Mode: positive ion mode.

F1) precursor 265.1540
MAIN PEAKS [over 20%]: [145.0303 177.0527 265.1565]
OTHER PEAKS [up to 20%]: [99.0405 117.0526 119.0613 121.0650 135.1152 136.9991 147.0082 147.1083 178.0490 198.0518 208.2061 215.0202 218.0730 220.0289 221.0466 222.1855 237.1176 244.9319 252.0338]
Tentative composition C14H21N2O3+. Some main peaks are unassigned, so the spectrum may be mixed. It comes off at 98 s.

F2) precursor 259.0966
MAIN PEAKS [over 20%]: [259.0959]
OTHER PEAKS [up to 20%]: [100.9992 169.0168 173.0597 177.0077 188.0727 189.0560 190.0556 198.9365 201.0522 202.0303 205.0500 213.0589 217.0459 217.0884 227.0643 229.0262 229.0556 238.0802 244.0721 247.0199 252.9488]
Composition C15H15O4+; not identified further. It comes off at 99 s.

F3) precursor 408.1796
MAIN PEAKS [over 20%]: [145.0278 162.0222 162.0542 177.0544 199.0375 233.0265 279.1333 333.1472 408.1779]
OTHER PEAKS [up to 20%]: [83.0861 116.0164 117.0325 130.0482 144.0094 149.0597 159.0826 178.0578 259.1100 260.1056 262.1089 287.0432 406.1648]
C16H30N3O7S+; most likely C16H29N3O7S as [M+H]+. No structure assigned. This scan alone may not settle the call. (p = 0.70). It comes off at 103 s.
Chance of each structure for C16H29N3O7S [M+H]+: CCCC(CCO)SCC(NC(=O)CCC(N)C(=O)O)C(=O)NCC(=O)O, p=10%; NC(CCC(=O)NC(CSCCCCCCO)C(=O)NCC(=O)O)C(=O)O (in silico), p=3%; CCCCCC(O)SCC(NC(=O)CCC(N)C(=O)O)C(=O)NCC(=O)O, p=3%; other, p=84%
Peaks: m/z 83.0861 C6H11+; m/z 116.0164 C4H6NOS+; m/z 117.0325 C8H5O+; m/z 145.0278 C9H5O2+; m/z 149.0597 C9H9O2+; m/z 159.0826 C8H15OS+; m/z 162.0222 C5H8NO3S+; m/z 162.0542 C9H8NO2+; m/z 177.0544 C10H9O3+; m/z 259.1100 C11H19N2O3S+; m/z 260.1056 C10H18N3O3S+; m/z 279.1333 C14H19N2O4+; m/z 333.1472 C14H25N2O5S+ (C2H5NO2 lost); m/z 408.1779 precursor

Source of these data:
Organism: Citrus sinensis
Acquired on: maXis 4G
Preparation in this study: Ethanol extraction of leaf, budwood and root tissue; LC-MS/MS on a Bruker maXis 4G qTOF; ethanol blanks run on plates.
Run details: disease rating: 3.5; genotype: rootstock Swingle; material: Leaf; extract: ethanol; strain: Hamlin scion; health: Sick; setting: orchard grove
Study: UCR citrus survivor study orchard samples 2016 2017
